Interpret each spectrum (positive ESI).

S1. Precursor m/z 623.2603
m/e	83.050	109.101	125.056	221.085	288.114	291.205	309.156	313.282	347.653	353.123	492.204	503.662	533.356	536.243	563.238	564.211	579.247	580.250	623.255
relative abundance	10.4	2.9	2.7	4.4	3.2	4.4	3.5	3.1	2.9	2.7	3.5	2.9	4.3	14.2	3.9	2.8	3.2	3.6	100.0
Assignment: Mass differences fit HNCO to 580.250, C2H4O2 to 563.238. Low-mass fragments fit 109.101 C8H13+, 83.050 C5H7O+. Observed at 20.0 min.

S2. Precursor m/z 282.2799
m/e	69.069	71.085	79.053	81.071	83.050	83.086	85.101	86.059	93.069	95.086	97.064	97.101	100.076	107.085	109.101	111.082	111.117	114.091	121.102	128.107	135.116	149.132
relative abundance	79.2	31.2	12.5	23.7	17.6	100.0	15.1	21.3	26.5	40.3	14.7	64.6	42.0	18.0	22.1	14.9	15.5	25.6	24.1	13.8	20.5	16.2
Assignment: C18H36NO+; most likely C18H35NO as [M+H]+. No structure assigned. Likely class: Fatty Acyls. Observed at 20.1 min.
Peak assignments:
69.069 C5H9+
71.085 C5H11+
79.053 C6H7+
81.071 C6H9+
83.050 C5H7O+ (C13H29N lost)
83.086 C6H11+ (C12H25NO lost)
85.101 C6H13+ (C12H23NO lost)
86.059 C4H8NO+ (C14H28 lost)
93.069 C7H9+ (C11H27NO lost)
95.086 C7H11+ (C11H25NO lost)
97.064 C6H9O+ (C12H27N lost)
97.101 C7H13+ (C11H23NO lost)
100.076 C5H10NO+ (C13H26 lost)
107.085 C8H11+ (C10H25NO lost)
109.101 C8H13+ (C10H23NO lost)
111.082 C7H11O+ (C11H25N lost)
111.117 C8H15+ (C10H21NO lost)
114.091 C6H12NO+ (C12H24 lost)
121.102 C9H13+ (C9H23NO lost)
128.107 C7H14NO+ (C11H22 lost)
135.116 C10H15+ (C8H21NO lost)
149.132 C11H17+ (C7H19NO lost)

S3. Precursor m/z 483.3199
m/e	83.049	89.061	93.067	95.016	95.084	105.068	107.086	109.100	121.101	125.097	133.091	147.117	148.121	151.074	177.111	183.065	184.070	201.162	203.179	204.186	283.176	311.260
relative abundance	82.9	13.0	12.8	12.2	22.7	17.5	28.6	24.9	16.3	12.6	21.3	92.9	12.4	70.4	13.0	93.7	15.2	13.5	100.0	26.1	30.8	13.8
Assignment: Low-mass fragments fit 147.117 C11H15+, 107.086 C8H11+, 89.061 C4H9O2+. Observed at 21.7 min.

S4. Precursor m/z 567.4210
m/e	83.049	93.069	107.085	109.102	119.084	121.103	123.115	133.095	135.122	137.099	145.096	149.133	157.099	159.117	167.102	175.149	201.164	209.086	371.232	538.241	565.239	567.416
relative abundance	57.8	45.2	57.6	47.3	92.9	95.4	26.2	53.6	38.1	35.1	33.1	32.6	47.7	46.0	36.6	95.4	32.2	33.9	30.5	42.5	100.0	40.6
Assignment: Low-mass fragments fit 159.117 C12H15+, 149.133 C11H17+, 109.102 C8H13+, 107.085 C8H11+. Observed at 21.7 min.

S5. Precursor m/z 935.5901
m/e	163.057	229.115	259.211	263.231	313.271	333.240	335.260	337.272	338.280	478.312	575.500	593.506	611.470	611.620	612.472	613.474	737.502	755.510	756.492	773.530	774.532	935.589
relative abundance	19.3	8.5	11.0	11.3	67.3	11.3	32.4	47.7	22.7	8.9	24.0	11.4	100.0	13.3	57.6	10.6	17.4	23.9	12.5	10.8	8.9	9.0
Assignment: Mass differences fit C6H10O5 to 773.530. Observed at 20.2 min.

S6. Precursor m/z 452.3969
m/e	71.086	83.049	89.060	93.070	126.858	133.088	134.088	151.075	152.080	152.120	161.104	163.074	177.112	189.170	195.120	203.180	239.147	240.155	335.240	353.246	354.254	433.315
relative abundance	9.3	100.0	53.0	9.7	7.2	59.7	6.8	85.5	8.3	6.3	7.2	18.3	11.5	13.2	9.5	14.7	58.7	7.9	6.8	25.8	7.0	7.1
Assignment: Low-mass fragments fit 89.060 C4H9O2+, 71.086 C5H11+. Often a marker: 89.060 (polyethylene glycol unit); isomers are possible. Observed at 20.2 min.

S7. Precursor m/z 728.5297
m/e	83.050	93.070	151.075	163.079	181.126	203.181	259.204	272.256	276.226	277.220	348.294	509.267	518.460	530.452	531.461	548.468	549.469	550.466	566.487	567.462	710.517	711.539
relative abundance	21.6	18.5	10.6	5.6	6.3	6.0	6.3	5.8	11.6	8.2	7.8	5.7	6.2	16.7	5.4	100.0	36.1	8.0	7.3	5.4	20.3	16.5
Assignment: Probably HexCer 34:3;O4, C40H73NO10, as [M+H]+. A better scan would help confirm this. Observed at 21.8 min.
Peak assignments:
83.050 C5H7O+
93.070 C7H9+
151.075 C9H11O2+
203.181 C15H23+
259.204 C18H27O+
272.256 C16H34NO2+
518.460 C33H60NO3+
531.461 C31H63O6+ (C9H11NO4 lost)
548.468 C34H62NO4+ (C6H12O6 lost)
550.466 C30H64NO7+ (C10H10O3 lost)
566.487 C38H64NO2+ (C2H10O8 lost)
567.462 C34H63O6+ (C6H11NO4 lost)
710.517 C40H72NO9+ (H2O lost)

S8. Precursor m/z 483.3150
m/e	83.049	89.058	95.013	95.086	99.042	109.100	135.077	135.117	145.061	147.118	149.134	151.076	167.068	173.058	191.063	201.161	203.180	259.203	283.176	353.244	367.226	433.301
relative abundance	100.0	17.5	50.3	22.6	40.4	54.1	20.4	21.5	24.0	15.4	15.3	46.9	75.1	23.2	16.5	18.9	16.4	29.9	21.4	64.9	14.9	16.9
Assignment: Low-mass fragments fit 149.134 C11H17+, 135.117 C10H15+, 95.086 C7H11+, 95.013 C5H3O2+, 89.058 C4H9O2+. Often a marker: 89.058 (polyethylene glycol unit); isomers are possible. Observed at 19.9 min.

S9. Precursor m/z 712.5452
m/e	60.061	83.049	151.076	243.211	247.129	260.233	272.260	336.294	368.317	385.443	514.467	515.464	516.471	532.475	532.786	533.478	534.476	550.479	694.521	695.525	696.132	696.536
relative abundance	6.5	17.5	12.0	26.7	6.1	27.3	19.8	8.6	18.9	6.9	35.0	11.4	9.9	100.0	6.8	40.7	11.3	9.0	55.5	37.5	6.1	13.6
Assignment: A weak lead: HexCer 34:3;O3, C40H73NO9, [M+H]+. A better scan would help confirm this. Observed at 21.1 min.
Peak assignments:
83.049 C5H7O+
151.076 C9H11O2+
243.211 C18H27+
272.260 C16H34NO2+
368.317 C22H42NO3+
532.475 C34H62NO3+ (C6H12O6 lost)
534.476 C30H64NO6+ (C10H10O3 lost)
550.479 C34H64NO4+ (C6H10O5 lost)
694.521 C40H72NO8+ (H2O lost)

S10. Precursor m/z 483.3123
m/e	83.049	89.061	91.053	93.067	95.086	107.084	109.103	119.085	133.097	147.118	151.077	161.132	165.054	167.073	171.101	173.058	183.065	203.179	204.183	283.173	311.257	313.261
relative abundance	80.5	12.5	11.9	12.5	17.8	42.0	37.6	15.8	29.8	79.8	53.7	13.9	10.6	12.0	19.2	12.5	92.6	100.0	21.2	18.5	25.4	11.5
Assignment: Low-mass fragments fit 95.086 C7H11+. Observed at 21.7 min.

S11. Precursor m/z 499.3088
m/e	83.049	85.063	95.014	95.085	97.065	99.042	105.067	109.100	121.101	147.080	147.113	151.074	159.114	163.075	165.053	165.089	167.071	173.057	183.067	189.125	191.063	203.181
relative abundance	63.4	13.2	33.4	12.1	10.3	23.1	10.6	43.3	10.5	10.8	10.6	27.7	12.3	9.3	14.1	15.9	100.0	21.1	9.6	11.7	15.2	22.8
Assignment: Best ion formula, uncertain: C30H43O6+. The call may need more than this one scan. Observed at 20.4 min.
Peak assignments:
83.049 C5H7O+
85.063 C5H9O+
95.014 C5H3O2+
95.085 C7H11+
97.065 C6H9O+
109.100 C8H13+
121.101 C9H13+
147.080 C10H11O+
151.074 C9H11O2+
163.075 C10H11O2+
165.053 C9H9O3+
167.071 C9H11O3+
189.125 C13H17O+

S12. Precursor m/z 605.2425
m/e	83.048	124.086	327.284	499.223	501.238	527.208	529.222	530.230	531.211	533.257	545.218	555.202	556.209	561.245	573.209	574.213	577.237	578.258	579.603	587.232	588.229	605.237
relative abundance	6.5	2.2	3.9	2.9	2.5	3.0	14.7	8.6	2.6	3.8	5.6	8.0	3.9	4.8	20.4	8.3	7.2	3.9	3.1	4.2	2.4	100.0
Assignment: Best ion formula, uncertain: C35H33N4O6+. A better scan would help confirm this. Observed at 21.3 min.
Peak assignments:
83.048 C5H7O+
124.086 C6H10N3+
527.208 C33H27N4O3+ (C2H6O3 lost)
529.222 C33H29N4O3+ (C2H4O3 lost)
533.257 C33H33N4O3+ (C2O3 lost)
545.218 C33H29N4O4+ (C2H4O2 lost)
555.202 C34H27N4O4+ (CH6O2 lost)
561.245 C34H33N4O4+ (CO2 lost)
573.209 C34H29N4O5+ (CH4O lost)
587.232 C35H31N4O5+ (H2O lost)
605.237 C35H33N4O6+ (precursor)

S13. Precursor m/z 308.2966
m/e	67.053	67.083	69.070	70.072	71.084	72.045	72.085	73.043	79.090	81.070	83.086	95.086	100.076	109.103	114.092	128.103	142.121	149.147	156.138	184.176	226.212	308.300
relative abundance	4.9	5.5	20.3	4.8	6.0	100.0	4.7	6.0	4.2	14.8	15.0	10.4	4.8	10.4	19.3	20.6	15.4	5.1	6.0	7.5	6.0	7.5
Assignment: A weak lead: FA 18:2 amide of dimethylamine, C20H37NO, [M+H]+. Observed at 20.9 min.
Peak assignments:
67.053 C5H7+
69.070 C5H9+
71.084 C5H11+
72.045 C3H6NO+
81.070 C6H9+
83.086 C6H11+
95.086 C7H11+
100.076 C5H10NO+
114.092 C6H12NO+ (C14H26 lost)
142.121 C8H16NO+ (C12H22 lost)
156.138 C9H18NO+ (C11H20 lost)

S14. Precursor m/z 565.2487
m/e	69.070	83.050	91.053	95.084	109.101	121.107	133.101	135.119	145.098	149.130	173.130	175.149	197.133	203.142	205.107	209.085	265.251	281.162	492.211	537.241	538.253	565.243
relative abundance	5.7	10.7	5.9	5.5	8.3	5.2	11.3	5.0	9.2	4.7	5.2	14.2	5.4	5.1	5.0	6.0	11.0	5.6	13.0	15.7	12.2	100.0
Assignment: Low-mass fragments fit 69.070 C5H9+. Observed at 21.6 min.

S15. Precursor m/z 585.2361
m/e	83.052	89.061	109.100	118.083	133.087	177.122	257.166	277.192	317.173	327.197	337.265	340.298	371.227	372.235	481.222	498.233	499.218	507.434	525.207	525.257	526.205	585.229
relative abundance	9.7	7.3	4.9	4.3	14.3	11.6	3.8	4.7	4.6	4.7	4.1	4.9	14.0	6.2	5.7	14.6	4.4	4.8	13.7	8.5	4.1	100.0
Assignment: Mass differences fit C2H4O2 to 525.207. Low-mass fragments fit 89.061 C4H9O2+. Often a marker: 89.061 (polyethylene glycol unit); isomers are possible. Observed at 20.2 min.

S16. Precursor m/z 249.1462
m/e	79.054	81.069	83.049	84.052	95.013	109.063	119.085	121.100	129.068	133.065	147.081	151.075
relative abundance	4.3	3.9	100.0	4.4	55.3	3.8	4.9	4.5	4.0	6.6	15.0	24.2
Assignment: Ranked ion formulas (unconfirmed): C10H21N2O5+ (score 0.22, explains 80%). Low-mass fragments fit 95.013 C5H3O2+. Observed at 20.7 min.

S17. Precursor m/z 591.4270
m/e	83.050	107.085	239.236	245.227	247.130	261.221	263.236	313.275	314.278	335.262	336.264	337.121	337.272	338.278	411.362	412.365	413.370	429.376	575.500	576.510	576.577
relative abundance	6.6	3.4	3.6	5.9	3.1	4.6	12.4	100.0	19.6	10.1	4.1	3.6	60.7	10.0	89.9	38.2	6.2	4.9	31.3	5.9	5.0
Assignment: Best ion formula, uncertain: C35H59O7+. Observed at 20.3 min.
Peak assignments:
83.050 C5H7O+
245.227 C18H29+
261.221 C18H29O+
263.236 C18H31O+
313.275 C19H37O3+
337.272 C21H37O3+
411.362 C29H47O+ (C6H12O6 lost)
429.376 C29H49O2+ (C6H10O5 lost)

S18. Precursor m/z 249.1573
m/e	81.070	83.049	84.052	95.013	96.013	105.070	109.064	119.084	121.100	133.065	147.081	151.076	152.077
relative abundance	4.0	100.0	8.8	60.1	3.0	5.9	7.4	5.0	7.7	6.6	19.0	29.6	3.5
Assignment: Low-mass fragments fit 95.013 C5H3O2+. Observed at 21.8 min.

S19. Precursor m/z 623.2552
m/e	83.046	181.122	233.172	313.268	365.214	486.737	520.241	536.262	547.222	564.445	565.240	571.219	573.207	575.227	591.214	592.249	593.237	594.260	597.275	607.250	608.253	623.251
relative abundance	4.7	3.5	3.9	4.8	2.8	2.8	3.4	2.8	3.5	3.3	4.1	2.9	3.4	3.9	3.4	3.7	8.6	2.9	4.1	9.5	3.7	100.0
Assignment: Mass differences fit CH2O to 593.237. Observed at 21.1 min.

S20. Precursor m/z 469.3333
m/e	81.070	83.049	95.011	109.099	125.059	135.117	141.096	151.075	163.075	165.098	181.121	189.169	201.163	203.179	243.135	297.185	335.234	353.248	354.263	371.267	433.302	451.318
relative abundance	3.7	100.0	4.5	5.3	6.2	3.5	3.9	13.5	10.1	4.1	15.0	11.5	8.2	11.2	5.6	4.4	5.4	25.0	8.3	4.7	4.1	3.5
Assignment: Best ion formula, uncertain: C30H45O4+. Observed at 19.9 min.
Peak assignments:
83.049 C5H7O+
125.059 C7H9O2+
151.075 C9H11O2+
163.075 C10H11O2+
181.121 C11H17O2+
201.163 C15H21+
203.179 C15H23+
297.185 C20H25O2+ (C10H20O2 lost)
335.234 C24H31O+ (C6H14O3 lost)
353.248 C24H33O2+ (C6H12O2 lost)

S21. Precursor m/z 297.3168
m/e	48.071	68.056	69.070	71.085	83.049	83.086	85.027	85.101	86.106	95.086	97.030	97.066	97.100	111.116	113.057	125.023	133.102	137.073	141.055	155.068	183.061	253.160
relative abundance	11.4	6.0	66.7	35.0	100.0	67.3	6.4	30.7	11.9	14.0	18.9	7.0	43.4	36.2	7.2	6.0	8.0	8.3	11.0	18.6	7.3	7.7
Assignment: The ion is C20H41O+. Observed at 21.5 min.
Peak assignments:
69.070 C5H9+
71.085 C5H11+
83.086 C6H11+
85.101 C6H13+
95.086 C7H11+
97.100 C7H13+
111.116 C8H15+ (C12H26O lost)

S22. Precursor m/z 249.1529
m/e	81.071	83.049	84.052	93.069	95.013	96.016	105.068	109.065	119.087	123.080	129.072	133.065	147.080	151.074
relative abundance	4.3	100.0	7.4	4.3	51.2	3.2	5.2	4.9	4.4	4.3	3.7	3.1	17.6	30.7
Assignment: C15H21O3+; most likely C15H20O3 as [M+H]+. No structure assigned. Observed at 21.2 min.
Peak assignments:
81.071 C6H9+ (C9H12O3 lost)
83.049 C5H7O+ (C10H14O2 lost)
93.069 C7H9+ (C8H12O3 lost)
95.013 C5H3O2+ (C10H18O lost)
105.068 C8H9+ (C7H12O3 lost)
109.065 C7H9O+ (C8H12O2 lost)
123.080 C8H11O+ (C7H10O2 lost)
147.080 C10H11O+ (C5H10O2 lost)
151.074 C9H11O2+ (C6H10O lost)
Ranked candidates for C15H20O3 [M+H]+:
0.15 Dehydrongaione, CC(C)=CC(=O)CC1(C)CCC(c2ccoc2)O1
0.15 1-(furan-3-yl)-4,8-dimethylnon-7-ene-1,6-dione, CC(C)=CC(=O)CC(C)CCC(=O)c1ccoc1
0.05 CC(C)=CC(=O)C1C(C)CCC1(O)c1ccoc1
0.65 not listed

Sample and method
Listed for the study as a whole: Myoporeae, Eremophila, Bontia daphnoides, Myoporum
MS platform: micrOTOF-Q II
Material: leaf extract
Data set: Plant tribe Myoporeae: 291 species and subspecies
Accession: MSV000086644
